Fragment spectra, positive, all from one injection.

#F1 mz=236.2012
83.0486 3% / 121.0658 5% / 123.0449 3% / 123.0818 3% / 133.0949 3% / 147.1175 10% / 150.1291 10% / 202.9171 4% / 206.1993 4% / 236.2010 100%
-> Best ion formula, uncertain: C15H26NO+. Retention 106 s.

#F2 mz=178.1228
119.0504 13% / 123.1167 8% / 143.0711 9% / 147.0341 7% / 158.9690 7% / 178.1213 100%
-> The ion is C11H16NO+. This scan alone may not settle the call. Retention 106 s.

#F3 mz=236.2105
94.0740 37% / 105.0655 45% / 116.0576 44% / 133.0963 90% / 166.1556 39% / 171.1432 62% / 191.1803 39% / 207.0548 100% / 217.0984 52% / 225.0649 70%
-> No confident match or formula. Retention 123 s.

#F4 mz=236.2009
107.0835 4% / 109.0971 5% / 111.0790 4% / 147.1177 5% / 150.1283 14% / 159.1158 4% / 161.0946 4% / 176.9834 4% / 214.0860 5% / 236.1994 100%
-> Best ion formula, uncertain: C15H26NO+. Retention 142 s.

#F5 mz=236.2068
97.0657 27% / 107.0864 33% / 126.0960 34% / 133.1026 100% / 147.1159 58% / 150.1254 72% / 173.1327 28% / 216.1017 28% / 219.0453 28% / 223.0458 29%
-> No annotation. Retention 177 s.

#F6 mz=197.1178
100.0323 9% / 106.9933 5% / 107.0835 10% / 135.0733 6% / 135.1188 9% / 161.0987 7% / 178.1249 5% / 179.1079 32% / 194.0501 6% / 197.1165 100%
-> The ion is C11H17O3+. Retention 181 s.

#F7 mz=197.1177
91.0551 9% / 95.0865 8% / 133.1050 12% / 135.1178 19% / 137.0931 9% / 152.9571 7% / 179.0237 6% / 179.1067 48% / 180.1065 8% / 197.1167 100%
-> Ion C11H17O3+, likely [M+H]+ of C11H16O3; structure open. Retention 182 s.

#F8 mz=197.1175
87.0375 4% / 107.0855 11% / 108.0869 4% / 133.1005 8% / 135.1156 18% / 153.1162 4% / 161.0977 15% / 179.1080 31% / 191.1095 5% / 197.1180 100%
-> The ion is C11H17O3+. This scan alone may not settle the call. Retention 182 s.

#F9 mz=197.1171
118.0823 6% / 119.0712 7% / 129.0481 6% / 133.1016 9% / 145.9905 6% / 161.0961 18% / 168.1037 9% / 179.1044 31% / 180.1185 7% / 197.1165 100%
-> The ion is C11H17O3+. Retention 184 s.

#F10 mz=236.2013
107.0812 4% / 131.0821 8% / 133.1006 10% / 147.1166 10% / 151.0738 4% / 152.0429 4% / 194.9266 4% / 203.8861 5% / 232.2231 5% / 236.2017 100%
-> The ion is C15H26NO+. Retention 196 s.

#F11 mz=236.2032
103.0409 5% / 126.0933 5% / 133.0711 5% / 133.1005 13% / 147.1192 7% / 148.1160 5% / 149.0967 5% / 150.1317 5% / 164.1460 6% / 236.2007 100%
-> Low-mass fragments fit 149.0967 C10H13O+. Retention 198 s.

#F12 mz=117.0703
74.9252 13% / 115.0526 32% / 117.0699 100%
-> Best ion formula, uncertain: C9H9+. This scan alone may not settle the call. Retention 203 s.

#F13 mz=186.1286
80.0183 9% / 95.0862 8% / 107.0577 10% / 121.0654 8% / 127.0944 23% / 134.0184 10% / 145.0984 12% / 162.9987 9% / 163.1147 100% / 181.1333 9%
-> No annotation. Retention 223 s.

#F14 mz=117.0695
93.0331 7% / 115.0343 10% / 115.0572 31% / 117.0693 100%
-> Best ion formula, uncertain: C9H9+. Retention 229 s.

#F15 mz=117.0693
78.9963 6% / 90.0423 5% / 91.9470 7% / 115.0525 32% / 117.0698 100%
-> The ion is C9H9+. This scan alone may not settle the call. Retention 230 s.

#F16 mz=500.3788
117.0936 75% / 175.1351 72% (C12H17N+•) / 202.9649 12% / 233.1739 39% (C12H25O4+) / 338.0511 11% / 349.2616 18% / 371.0357 13% / 483.3516 100% (C24H51O9+ (NH3 lost)) / 484.3558 48% / 500.3814 38% (C24H54NO9+ (precursor))
-> Best ion formula, uncertain: C24H54NO9+. This scan alone may not settle the call. (p = 0.74). Retention 271 s.

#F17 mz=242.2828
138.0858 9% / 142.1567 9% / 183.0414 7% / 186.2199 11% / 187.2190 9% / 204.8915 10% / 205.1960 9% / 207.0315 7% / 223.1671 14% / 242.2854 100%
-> The ion is C16H36N+. This scan alone may not settle the call. Retention 273 s.

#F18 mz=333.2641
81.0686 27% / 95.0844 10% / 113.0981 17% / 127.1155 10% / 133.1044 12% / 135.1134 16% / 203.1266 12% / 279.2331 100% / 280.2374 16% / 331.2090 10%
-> The ion is C18H37O5+. This scan alone may not settle the call. Retention 292 s.

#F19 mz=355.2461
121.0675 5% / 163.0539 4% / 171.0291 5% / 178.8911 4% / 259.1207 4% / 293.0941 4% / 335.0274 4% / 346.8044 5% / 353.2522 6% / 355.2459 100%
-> Best ion formula, uncertain: C18H36NaO5+. Another ion of the same compound would help confirm this. Retention 292 s.

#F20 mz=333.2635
95.0863 16% (C7H11+) / 123.1161 14% (C9H15+) / 127.1109 10% (C8H15O+) / 128.1121 11% / 145.1245 11% / 201.1489 11% (C11H21O3+ (C7H16O2 lost)) / 203.1274 9% (C10H19O4+ (C8H18O lost)) / 279.2316 100% (C18H31O2+ (3 H2O lost)) / 280.2363 22% / 297.2417 16% (C18H33O3+ (2 H2O lost))
-> Ion C18H37O5+, likely [M+H]+ of C18H36O5; structure open. (p = 0.81). Retention 292 s.
Structure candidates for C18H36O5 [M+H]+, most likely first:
Isophloionolic acid, O=C(O)CCCCCCCC(O)C(O)CCCCCCCCO, p=0.04
9,10,13-trihydroxystearic acid, CCCCCC(O)CCC(O)C(O)CCCCCCCC(=O)O, p=0.04
9,10,12-trihydroxyoctadecanoic acid, CCCCCCC(O)CC(O)C(O)CCCCCCCC(=O)O, p=0.03
something else, p=0.89

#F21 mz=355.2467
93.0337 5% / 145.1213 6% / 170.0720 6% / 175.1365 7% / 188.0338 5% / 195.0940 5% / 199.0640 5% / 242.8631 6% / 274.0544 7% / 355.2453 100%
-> Best ion formula, uncertain: C18H36NaO5+. Another ion of the same compound would help confirm this. Retention 292 s.

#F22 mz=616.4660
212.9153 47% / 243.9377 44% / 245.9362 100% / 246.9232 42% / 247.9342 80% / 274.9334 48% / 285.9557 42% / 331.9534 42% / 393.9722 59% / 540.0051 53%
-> Best ion formula, uncertain: C30H66NO11+. This scan alone may not settle the call. Much of the strong signal is not assigned to this ion. Retention 303 s.

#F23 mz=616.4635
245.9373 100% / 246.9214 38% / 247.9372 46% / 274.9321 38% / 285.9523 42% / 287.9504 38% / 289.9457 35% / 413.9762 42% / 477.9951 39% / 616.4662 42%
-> Best ion formula, uncertain: C30H66NO11+. This scan alone may not settle the call. Much of the strong signal is not assigned to this ion. Retention 304 s.

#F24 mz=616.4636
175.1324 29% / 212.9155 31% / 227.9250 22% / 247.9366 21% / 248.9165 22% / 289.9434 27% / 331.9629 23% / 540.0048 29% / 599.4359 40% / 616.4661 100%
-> Best ion formula, uncertain: C30H66NO11+. This scan alone may not settle the call. Much of the strong signal is not assigned to this ion. Retention 305 s.

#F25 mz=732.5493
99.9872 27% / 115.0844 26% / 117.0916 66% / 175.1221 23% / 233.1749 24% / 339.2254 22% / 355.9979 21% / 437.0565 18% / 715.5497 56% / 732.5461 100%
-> Best ion formula, uncertain: C36H78NO13+. This scan alone may not settle the call. Retention 339 s.

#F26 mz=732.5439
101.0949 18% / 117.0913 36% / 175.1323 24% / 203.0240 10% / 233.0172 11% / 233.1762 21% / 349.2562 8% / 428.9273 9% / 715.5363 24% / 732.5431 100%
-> Best ion formula, uncertain: C36H78NO13+. This scan alone may not settle the call. Retention 339 s.

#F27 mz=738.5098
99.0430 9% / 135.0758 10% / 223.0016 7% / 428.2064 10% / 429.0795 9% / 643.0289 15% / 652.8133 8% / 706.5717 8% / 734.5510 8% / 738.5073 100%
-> Best ion formula, uncertain: C41H73NO8P+. This scan alone may not settle the call. Retention 340 s.

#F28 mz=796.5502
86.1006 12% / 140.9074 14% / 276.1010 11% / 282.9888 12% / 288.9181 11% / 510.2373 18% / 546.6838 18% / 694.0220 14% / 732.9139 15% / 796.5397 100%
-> Best ion formula, uncertain: C42H80NNaO9P+. Another ion of the same compound would help confirm this. Retention 355 s.

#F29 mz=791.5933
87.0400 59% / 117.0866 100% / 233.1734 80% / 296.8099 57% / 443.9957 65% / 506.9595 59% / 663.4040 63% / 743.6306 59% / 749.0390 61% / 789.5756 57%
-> Best ion formula, uncertain: C42H84N2O9P+. This scan alone may not settle the call. Retention 355 s.

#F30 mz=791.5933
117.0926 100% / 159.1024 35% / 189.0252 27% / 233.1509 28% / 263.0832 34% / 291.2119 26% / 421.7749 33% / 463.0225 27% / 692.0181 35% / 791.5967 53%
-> Best ion formula, uncertain: C42H84N2O9P+. This scan alone may not settle the call. Retention 356 s.

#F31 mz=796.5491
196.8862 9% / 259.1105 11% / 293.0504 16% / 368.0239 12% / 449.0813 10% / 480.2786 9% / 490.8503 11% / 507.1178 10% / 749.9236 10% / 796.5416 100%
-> Best ion formula, uncertain: C42H80NNaO9P+. Another ion of the same compound would help confirm this. Retention 358 s.

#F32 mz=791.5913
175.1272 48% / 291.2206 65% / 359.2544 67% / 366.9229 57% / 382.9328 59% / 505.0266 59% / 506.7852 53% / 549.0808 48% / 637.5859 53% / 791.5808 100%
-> Best ion formula, uncertain: C42H84N2O9P+. This scan alone may not settle the call. Retention 358 s.

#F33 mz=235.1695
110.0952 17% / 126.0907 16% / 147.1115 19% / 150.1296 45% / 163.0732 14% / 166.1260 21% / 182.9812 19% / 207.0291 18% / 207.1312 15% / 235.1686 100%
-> The ion is C15H23O2+. This scan alone may not settle the call. Retention 359 s.

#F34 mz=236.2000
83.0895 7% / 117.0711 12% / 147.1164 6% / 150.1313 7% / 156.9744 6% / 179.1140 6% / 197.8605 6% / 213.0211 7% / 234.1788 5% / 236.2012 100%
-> Best ion formula, uncertain: C15H26NO+. Retention 363 s.

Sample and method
MS platform: maXis
Study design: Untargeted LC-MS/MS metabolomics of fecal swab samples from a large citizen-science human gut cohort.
This injection: run type: blank
Dataset: AmericanGut3K dataset
MassIVE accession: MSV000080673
